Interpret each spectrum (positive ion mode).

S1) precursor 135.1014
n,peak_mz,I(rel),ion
1,58.9538,2,
2,73.0286,3,
3,73.0650,100,C4H9O+ (loss of C2H6O2)
4,74.0683,3,
5,76.9281,7,
6,76.9640,1,
7,84.9598,1,
8,86.0599,1,
9,89.0597,17,C4H9O2+ (loss of C2H6O)
10,91.0542,2,
11,99.9800,1,
12,107.0492,1,
13,107.0853,2,
14,117.0909,1,
15,117.9903,12,
Call: Tentatively 2-(2-Ethoxyethoxy)ethanol, CCOCCOCCO (C6H14O3, [M+H]+). Class: Organooxygen compounds. A better scan would help confirm this. Estimated probability 0.56. It comes off at 0.8 min.
Structure candidates for C6H14O3 [M+H]+, most likely first: 2-(2-Ethoxyethoxy)ethanol, CCOCCOCCO: 0.56 | 2-(1-ethoxyethoxy)ethanol, CCOC(C)OCCO: 0.03 | something else: 0.41

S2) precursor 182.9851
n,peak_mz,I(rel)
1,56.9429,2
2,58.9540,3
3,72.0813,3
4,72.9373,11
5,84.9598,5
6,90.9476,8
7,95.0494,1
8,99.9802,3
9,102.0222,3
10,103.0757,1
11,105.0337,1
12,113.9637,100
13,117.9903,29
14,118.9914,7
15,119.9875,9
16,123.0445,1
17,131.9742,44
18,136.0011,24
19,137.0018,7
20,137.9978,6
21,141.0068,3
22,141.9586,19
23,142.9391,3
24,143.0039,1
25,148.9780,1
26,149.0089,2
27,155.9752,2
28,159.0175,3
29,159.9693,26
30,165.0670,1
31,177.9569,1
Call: Likely inorganic or metal-containing ion. Estimated probability 0.80. It comes off at 0.7 min.

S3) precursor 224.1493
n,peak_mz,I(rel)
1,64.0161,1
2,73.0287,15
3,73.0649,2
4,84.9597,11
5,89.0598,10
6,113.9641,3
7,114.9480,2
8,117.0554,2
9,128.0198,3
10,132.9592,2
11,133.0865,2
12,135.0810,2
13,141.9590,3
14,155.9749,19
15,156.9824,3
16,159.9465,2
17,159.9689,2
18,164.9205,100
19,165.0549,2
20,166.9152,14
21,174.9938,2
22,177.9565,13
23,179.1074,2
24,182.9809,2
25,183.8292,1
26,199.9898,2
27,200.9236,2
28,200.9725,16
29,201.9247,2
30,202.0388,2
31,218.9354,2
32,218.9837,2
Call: The ion is C9H22NO5+. A better scan would help confirm this. Much of the strong signal is not assigned to this ion. It comes off at 0.7 min.

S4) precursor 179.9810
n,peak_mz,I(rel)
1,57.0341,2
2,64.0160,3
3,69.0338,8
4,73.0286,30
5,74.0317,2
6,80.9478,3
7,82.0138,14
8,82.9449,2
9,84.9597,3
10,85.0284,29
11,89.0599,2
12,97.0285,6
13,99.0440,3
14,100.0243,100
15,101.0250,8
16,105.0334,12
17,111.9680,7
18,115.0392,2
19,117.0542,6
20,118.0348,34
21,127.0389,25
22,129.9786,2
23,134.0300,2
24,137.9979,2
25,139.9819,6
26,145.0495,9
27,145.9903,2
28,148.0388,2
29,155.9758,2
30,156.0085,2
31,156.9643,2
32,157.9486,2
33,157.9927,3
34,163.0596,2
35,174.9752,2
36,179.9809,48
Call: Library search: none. No confident formula. Mass differences fit SO3 to 100.0243. It comes off at 0.8 min.

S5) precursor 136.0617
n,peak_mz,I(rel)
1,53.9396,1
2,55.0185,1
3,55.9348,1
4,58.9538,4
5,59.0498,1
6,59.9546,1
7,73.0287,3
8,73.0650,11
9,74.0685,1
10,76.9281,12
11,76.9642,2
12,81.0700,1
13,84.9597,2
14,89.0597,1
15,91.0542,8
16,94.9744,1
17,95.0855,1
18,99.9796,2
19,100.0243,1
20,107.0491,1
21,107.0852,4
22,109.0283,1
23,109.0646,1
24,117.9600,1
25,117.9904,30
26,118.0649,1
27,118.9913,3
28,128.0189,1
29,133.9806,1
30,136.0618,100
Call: The ion is C5H6N5+. It comes off at 0.8 min.

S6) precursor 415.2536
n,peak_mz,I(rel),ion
1,60.9306,5,
2,73.0288,7,C3H5O2+
3,80.9478,29,
4,82.9450,12,
5,89.0597,100,C4H9O2+ (piece *CCOCCO)
6,133.0856,52,
7,138.1786,6,
8,146.0814,6,
9,164.9206,10,
10,208.9125,5,
11,333.2130,6,
12,371.2270,8,C16H35O9+ (loss of C2H4O)
13,392.8061,6,
Call: [M+H]+ of C18H38O10, probably Nonaethylene glycol, OCCOCCOCCOCCOCCOCCOCCOCCOCCO. Class: Organooxygen compounds. A better scan would help confirm this. Estimated probability 0.80. It comes off at 0.8 min.
Structure candidates for C18H38O10 [M+H]+, most likely first: Nonaethylene glycol, OCCOCCOCCOCCOCCOCCOCCOCCOCCO: 0.80 | something else: 0.20

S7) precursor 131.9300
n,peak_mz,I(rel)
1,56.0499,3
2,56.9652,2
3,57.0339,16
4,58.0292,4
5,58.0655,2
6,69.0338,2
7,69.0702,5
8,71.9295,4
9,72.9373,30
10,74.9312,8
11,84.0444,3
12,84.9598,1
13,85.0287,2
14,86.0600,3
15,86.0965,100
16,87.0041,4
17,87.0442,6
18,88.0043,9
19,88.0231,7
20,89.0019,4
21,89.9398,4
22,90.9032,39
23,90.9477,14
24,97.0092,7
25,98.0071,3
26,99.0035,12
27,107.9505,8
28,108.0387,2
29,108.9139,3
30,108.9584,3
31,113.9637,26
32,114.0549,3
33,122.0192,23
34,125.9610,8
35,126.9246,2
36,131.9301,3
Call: Reads as iron adduct ion (FeC2H3NCl+). Estimated probability 0.97. It comes off at 0.7 min.

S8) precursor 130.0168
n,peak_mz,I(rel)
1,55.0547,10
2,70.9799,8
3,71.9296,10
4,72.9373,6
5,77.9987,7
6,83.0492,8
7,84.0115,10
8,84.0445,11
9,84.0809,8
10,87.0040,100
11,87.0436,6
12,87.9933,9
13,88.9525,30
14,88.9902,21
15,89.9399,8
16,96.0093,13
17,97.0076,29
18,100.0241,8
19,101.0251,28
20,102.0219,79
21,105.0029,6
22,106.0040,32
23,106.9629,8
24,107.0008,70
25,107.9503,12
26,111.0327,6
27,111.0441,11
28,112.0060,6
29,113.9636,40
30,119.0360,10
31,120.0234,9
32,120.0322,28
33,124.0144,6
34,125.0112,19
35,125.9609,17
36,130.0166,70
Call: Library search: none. No confident formula. Mass differences fit CO to 102.0219. Fragments with one fitting formula: 83.0492 C5H7O+, 55.0547 C4H7+. It comes off at 0.8 min.

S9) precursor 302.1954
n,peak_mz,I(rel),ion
1,62.0604,6,C2H8NO+
2,81.0700,6,C6H9+
3,84.0808,3,
4,102.0913,100,C5H12NO+
5,103.0945,2,
6,123.1168,28,C9H15+
7,124.1201,1,
8,128.1069,3,
9,184.1695,2,
10,302.1955,57,C15H28NO5+ precursor
Call: Tentatively CC1(C)CC(OC(=O)CCC(=O)O)CC(C)(C)N1CCO (C15H27NO5, [M+H]+). Estimated probability 0.66. It comes off at 0.7 min.
Structure candidates for C15H27NO5 [M+H]+, most likely first: CC1(C)CC(OC(=O)CCC(=O)O)CC(C)(C)N1CCO: 0.66 | CC1(C)CC(O)CC(C)(C)N1CCOC(=O)CCC(=O)O: 0.05 | CCON1C(C)(C)CC(OC(=O)CCC(=O)O)CC1(C)C: 0.04 | CC(O)N1C(C)(C)CC(OC(=O)CCC(=O)O)CC1(C)C: 0.03 | something else: 0.22

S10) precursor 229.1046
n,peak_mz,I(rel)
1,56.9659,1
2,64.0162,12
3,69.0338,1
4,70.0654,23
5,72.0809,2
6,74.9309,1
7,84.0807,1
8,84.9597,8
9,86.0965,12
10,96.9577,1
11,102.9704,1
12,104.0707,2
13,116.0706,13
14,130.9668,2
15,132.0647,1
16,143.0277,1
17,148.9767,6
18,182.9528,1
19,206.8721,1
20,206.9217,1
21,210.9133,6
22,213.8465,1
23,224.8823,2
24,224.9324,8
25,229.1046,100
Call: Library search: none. No confident formula. Fragments with one fitting formula: 104.0707 C4H10NO2+, 86.0965 C5H12N+, 84.0807 C5H10N+, 72.0809 C4H10N+, 70.0654 C4H8N+. Often a marker: 86.0965 (leucine or isoleucine immonium), 70.0654 (proline immonium); isomers are possible. It comes off at 0.8 min.

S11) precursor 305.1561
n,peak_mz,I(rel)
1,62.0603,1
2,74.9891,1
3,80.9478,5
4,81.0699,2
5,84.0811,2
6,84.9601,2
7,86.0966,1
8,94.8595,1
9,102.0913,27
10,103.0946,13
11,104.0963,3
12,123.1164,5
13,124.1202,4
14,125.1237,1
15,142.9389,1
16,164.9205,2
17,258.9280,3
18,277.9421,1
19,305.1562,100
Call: Tentative composition C12H26NaO7+. This ion alone may not settle the call. It comes off at 0.7 min.

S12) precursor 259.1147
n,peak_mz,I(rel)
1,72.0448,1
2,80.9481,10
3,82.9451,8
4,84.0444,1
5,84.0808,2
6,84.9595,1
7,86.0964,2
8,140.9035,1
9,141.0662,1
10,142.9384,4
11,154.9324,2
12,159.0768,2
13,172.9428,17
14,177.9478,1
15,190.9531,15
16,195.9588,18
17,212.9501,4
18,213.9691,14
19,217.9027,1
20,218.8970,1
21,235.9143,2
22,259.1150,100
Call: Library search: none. No confident formula. Fragments with one fitting formula: 86.0964 C5H12N+, 84.0808 C5H10N+. It comes off at 0.7 min.

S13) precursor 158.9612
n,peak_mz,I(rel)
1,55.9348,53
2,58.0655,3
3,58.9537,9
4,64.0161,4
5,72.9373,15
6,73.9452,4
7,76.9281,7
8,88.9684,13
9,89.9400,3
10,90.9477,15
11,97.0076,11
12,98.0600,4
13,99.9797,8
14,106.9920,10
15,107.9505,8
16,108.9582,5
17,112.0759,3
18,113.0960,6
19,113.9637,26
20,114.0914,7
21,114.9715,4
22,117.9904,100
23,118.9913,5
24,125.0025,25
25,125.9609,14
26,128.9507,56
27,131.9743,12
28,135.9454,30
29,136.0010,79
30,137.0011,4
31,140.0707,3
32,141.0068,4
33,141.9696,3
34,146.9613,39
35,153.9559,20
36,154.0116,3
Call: Likely inorganic or metal-containing ion. Estimated probability 0.80. It comes off at 0.7 min.

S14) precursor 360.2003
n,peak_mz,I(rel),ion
1,57.0706,2,
2,72.0811,15,C4H10N+
3,80.9480,11,
4,81.0699,2,
5,82.9452,2,
6,84.0809,3,
7,85.0286,12,C4H5O2+
8,85.0649,3,
9,86.0965,26,C5H12N+
10,97.0285,4,C5H5O2+
11,99.0440,4,C5H7O2+
12,102.0914,9,C5H12NO+
13,123.1168,3,
14,127.0391,14,C6H7O3+
15,142.9382,4,
16,144.0653,2,
17,145.0497,8,C6H9O4+
18,148.0605,3,
19,163.0593,2,
20,164.9205,11,
21,185.1648,25,
22,203.0545,21,C8H11O6+
23,213.1604,12,
24,220.0814,29,C8H14NO6+
25,239.2370,2,
26,260.1124,86,C11H18NO6+
27,261.1168,3,
28,302.1964,3,
29,324.1777,7,
30,331.3060,2,
31,360.2016,100,C17H30NO7+ precursor
Call: Tentative composition C17H30NO7+. A better scan would help confirm this. Estimated probability 0.66. It comes off at 0.8 min.

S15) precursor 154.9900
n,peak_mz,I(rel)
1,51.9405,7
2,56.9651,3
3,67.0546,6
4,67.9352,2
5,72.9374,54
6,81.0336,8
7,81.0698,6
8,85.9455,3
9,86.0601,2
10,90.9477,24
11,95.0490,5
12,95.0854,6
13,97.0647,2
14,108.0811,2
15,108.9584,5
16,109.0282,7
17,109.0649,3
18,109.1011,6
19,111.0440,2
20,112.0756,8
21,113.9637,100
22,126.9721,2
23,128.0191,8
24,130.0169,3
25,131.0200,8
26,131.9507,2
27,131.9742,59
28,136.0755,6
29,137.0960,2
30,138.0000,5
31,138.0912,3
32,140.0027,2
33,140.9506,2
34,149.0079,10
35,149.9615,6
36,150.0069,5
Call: Likely inorganic or metal-containing ion. Estimated probability 0.80. It comes off at 0.8 min.

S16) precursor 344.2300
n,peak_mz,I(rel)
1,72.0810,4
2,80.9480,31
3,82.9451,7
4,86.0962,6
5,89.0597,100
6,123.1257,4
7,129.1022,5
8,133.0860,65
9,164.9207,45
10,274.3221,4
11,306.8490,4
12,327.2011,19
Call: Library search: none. No confident formula. Fragments with one fitting formula: 89.0597 C4H9O2+, 86.0962 C5H12N+. Often a marker: 89.0597 (polyethylene glycol unit); isomers are possible. It comes off at 0.8 min.

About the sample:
Source given for the study: environmental samples
MS platform: Q Exactive
Preparation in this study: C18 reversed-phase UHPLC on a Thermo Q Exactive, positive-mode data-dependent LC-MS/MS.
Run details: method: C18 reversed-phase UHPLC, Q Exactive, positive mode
Study: EMP 500 Metabolomics
Repository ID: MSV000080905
